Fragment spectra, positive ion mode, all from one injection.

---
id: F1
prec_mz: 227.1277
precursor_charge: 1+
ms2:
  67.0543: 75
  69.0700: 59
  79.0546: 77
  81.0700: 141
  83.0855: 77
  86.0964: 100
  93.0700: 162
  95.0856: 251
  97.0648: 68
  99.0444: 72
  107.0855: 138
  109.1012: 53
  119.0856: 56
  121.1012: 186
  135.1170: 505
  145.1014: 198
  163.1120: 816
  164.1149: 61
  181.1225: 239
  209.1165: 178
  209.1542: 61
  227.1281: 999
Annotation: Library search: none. No formula scored well. Mass differences fit H2O to 209.1165, CH2O2 to 181.1225, CH2O2 + H2O to 163.1120, C5H8O4 to 95.0856. Low-mass fragments fit 163.1120 C11H15O+, 135.1170 C10H15+, 121.1012 C9H13+, 119.0856 C9H11+, 109.1012 C8H13+, 107.0855 C8H11+, 99.0444 C5H7O2+, 97.0648 C6H9O+, 95.0856 C7H11+, 93.0700 C7H9+, 86.0964 C5H12N+, 83.0855 C6H11+, 81.0700 C6H9+, 79.0546 C6H7+, 69.0700 C5H9+, 67.0543 C5H7+. Elutes at 3.4 min. Collision energy 30.

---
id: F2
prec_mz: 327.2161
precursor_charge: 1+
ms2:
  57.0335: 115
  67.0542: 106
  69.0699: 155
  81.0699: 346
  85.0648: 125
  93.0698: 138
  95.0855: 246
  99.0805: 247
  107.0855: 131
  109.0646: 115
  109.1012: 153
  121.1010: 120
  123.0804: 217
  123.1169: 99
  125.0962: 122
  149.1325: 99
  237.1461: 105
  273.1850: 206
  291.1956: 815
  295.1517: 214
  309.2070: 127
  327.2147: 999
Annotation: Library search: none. No formula scored well. Mass differences fit 2 H2O to 291.1956, 3 H2O to 273.1850. Low-mass fragments fit 149.1325 C11H17+, 125.0962 C8H13O+, 123.1169 C9H15+, 123.0804 C8H11O+, 121.1010 C9H13+, 109.1012 C8H13+, 109.0646 C7H9O+, 107.0855 C8H11+, 99.0805 C6H11O+, 95.0855 C7H11+, 93.0698 C7H9+, 85.0648 C5H9O+, 81.0699 C6H9+, 69.0699 C5H9+, 67.0542 C5H7+, 57.0335 C3H5O+. Elutes at 3.4 min. Collision energy 30.

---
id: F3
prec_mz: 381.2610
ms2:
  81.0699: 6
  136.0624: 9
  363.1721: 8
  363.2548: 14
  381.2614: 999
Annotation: Ion formula probably C20H38NaO5+. A better scan would help confirm this. Elutes at 3.4 min. Collision energy 30.

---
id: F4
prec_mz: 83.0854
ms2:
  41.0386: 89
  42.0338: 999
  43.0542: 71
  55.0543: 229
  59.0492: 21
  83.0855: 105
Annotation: Ion formula C6H11+; adduct and structure open. Much of the strong signal is not assigned to this ion. Elutes at 3.4 min. Collision energy 30.

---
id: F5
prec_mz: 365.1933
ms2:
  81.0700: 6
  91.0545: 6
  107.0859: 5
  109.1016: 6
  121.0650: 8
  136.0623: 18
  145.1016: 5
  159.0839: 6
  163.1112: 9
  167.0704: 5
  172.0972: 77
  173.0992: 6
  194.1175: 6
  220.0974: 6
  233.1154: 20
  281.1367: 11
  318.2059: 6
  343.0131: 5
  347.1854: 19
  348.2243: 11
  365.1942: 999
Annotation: Ion formula C18H30NaO6+; adduct and structure open. A better scan would help confirm this. Elutes at 3.5 min. Collision energy 30.

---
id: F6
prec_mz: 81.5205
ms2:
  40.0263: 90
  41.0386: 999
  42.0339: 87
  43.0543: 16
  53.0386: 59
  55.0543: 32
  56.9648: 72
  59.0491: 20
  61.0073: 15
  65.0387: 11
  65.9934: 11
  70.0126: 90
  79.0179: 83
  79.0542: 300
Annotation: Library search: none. No formula scored well. The spectrum may be mixed. Elutes at 3.5 min. Collision energy 30.

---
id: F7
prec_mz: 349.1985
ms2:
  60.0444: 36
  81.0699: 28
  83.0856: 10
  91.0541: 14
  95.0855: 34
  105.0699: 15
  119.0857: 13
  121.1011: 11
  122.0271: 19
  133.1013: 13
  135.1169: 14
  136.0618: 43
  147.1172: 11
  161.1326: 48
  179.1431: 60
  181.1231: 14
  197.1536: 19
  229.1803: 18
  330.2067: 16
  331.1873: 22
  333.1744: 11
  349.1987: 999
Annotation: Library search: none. No formula scored well. Mass differences fit H2O to 331.1873. Low-mass fragments fit 161.1326 C12H17+, 147.1172 C11H15+, 136.0618 C5H6N5+, 135.1169 C10H15+, 133.1013 C10H13+, 121.1011 C9H13+, 119.0857 C9H11+, 105.0699 C8H9+, 95.0855 C7H11+, 91.0541 C7H7+, 83.0856 C6H11+, 81.0699 C6H9+, 60.0444 C2H6NO+. Possible markers: 136.0618 (protonated adenine), 91.0541 (benzyl or tropylium). Elutes at 3.5 min. Collision energy 30.

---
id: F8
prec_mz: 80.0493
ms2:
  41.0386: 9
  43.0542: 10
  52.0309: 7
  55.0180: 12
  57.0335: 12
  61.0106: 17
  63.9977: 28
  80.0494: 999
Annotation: Ion formula probably C5H6N+. Elutes at 3.5 min. Collision energy 30.

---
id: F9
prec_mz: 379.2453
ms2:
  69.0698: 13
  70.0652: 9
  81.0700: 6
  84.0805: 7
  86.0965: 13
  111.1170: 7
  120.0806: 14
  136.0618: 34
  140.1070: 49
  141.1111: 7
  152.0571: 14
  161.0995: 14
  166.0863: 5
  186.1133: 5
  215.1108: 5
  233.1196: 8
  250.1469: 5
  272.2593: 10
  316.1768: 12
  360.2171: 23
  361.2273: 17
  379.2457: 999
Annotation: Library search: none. No formula scored well. Low-mass fragments fit 140.1070 C8H14NO+, 136.0618 C5H6N5+, 120.0806 C8H10N+, 111.1170 C8H15+, 86.0965 C5H12N+, 84.0805 C5H10N+, 81.0700 C6H9+, 70.0652 C4H8N+, 69.0698 C5H9+. Possible markers: 136.0618 (protonated adenine), 120.0806 (phenylalanine immonium), 86.0965 (leucine or isoleucine immonium). Elutes at 3.5 min. Collision energy 30.

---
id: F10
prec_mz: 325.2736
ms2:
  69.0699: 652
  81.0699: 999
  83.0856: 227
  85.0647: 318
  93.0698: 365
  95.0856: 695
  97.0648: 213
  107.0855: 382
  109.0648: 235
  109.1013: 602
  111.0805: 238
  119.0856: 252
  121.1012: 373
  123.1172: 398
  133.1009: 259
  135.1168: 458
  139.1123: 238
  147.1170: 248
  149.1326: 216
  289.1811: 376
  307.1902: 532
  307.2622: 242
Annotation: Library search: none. No formula scored well. Low-mass fragments fit 149.1326 C11H17+, 139.1123 C9H15O+, 135.1168 C10H15+, 123.1172 C9H15+, 121.1012 C9H13+, 119.0856 C9H11+, 111.0805 C7H11O+, 109.1013 C8H13+, 109.0648 C7H9O+, 107.0855 C8H11+, 97.0648 C6H9O+, 95.0856 C7H11+, 93.0698 C7H9+, 85.0647 C5H9O+, 83.0856 C6H11+, 81.0699 C6H9+, 69.0699 C5H9+. The spectrum may be mixed. Elutes at 3.5 min. Collision energy 30.

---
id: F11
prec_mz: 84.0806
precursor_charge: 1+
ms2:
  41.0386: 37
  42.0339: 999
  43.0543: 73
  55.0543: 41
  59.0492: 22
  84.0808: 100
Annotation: C5H10N+; most likely C5H9N as [M+H]+. No structure assigned. Class: Organonitrogen compounds. (p = 0.89). Elutes at 3.5 min. Collision energy 30.
Candidates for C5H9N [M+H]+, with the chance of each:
  Isovaleronitrile, CC(C)CC#N: 0.32
  something else: 0.68
Peak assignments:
  84.0808: C5H10N+ precursor
  55.0543: C4H7+ (loss of CH3N)
  43.0543: C3H7+ (loss of C2H3N)
  42.0339: C2H4N+ (loss of C3H6)

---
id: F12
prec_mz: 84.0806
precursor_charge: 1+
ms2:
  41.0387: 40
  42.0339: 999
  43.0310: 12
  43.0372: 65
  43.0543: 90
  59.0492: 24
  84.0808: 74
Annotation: C5H10N+; most likely C5H9N as [M+H]+. No structure assigned. Class: Organonitrogen compounds. (p = 0.88). Elutes at 3.5 min. Collision energy 30.
Candidates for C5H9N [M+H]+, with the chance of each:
  Isovaleronitrile, CC(C)CC#N: 0.32
  something else: 0.68
Peak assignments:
  84.0808: C5H10N+ precursor
  43.0543: C3H7+ (loss of C2H3N)
  42.0339: C2H4N+ (loss of C3H6)
  41.0387: C3H5+ (loss of C2H5N)

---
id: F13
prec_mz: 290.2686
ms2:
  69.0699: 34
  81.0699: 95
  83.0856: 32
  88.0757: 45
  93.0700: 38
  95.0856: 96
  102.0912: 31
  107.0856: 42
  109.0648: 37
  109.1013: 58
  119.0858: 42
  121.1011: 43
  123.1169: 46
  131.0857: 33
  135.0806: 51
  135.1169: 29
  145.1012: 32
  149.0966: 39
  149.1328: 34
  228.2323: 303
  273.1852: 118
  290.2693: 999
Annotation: C16H36NO3+; most likely C16H35NO3 as [M+H]+. No structure assigned. (p = 0.70). Elutes at 3.5 min. Collision energy 30.
Candidates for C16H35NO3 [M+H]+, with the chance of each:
  2-[decyl-[2-(2-hydroxyethoxy)ethyl]amino]ethanol, CCCCCCCCCCN(CCO)CCOCCO: 0.49
  something else: 0.51
Peak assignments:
  290.2693: C16H36NO3+ precursor
  228.2323: C14H30NO+ (loss of C2H6O2)
  149.1328: C11H17+ (loss of C5H19NO3)
  135.1169: C10H15+ (loss of C6H21NO3)
  123.1169: C9H15+ (loss of C7H21NO3)
  121.1011: C9H13+ (loss of C7H23NO3)
  119.0858: C9H11+ (loss of C7H25NO3)
  109.1013: C8H13+ (loss of C8H23NO3)
  109.0648: C7H9O+ (loss of C9H27NO2)
  107.0856: C8H11+ (loss of C8H25NO3)
  102.0912: C5H12NO+ (loss of C11H24O2)
  95.0856: C7H11+ (loss of C9H25NO3)
  93.0700: C7H9+ (loss of C9H27NO3)
  88.0757: C4H10NO+
  83.0856: C6H11+
  81.0699: C6H9+
  69.0699: C5H9+

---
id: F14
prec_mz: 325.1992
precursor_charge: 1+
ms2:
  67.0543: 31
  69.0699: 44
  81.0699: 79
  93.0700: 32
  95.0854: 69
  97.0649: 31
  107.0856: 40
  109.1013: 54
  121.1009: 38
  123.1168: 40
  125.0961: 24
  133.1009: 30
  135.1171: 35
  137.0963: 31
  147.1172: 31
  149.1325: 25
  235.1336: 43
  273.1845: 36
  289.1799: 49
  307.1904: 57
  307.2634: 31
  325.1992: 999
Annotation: Ion formula probably C16H30NaO5+. This spectrum alone may not be enough to confirm it. (p = 0.58). Elutes at 3.5 min. Collision energy 30.
Peak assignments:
  325.1992: C16H30NaO5+ precursor
  149.1325: C11H17+ (loss of C5H13NaO5)
  147.1172: C11H15+ (loss of C5H15NaO5)
  137.0963: C9H13O+ (loss of C7H17NaO4)
  135.1171: C10H15+ (loss of C6H15NaO5)
  133.1009: C10H13+ (loss of C6H17NaO5)
  125.0961: C8H13O+
  123.1168: C9H15+
  121.1009: C9H13+
  109.1013: C8H13+
  107.0856: C8H11+
  97.0649: C6H9O+
  95.0854: C7H11+
  93.0700: C7H9+
  81.0699: C6H9+
  69.0699: C5H9+
  67.0543: C5H7+

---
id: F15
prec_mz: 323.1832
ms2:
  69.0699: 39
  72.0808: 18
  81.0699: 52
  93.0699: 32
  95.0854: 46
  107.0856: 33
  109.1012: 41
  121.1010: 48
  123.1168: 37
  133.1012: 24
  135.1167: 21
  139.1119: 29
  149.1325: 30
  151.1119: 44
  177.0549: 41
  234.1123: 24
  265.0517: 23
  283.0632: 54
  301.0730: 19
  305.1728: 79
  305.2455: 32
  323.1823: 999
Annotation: C16H28NaO5+; most likely C16H28O5 as [M+Na]+. No structure assigned. (p = 0.76). Elutes at 3.5 min. Collision energy 30.
Peak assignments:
  323.1823: C16H28NaO5+ precursor
  305.1728: C16H26NaO4+ (loss of H2O)
  151.1119: C10H15O+ (loss of C6H13NaO4)
  149.1325: C11H17+ (loss of C5H11NaO5)
  139.1119: C9H15O+ (loss of C7H13NaO4)
  135.1167: C10H15+ (loss of C6H13NaO5)
  133.1012: C10H13+ (loss of C6H15NaO5)
  123.1168: C9H15+
  121.1010: C9H13+
  109.1012: C8H13+
  107.0856: C8H11+
  95.0854: C7H11+
  93.0699: C7H9+
  81.0699: C6H9+
  69.0699: C5H9+

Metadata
Organism or sample type: Medicago sativa (alfalfa silage)
MS platform: Thermo Orbitrap Exploris 120
Study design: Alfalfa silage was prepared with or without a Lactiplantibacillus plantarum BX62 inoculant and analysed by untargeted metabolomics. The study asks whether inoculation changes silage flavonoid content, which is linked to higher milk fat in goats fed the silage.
Treatment: no inoculation (water spray control)
Material: alfalfa silage
Method: positive mode
Sample metadata: factor: No inoculation; sample source: CK Silage
Study: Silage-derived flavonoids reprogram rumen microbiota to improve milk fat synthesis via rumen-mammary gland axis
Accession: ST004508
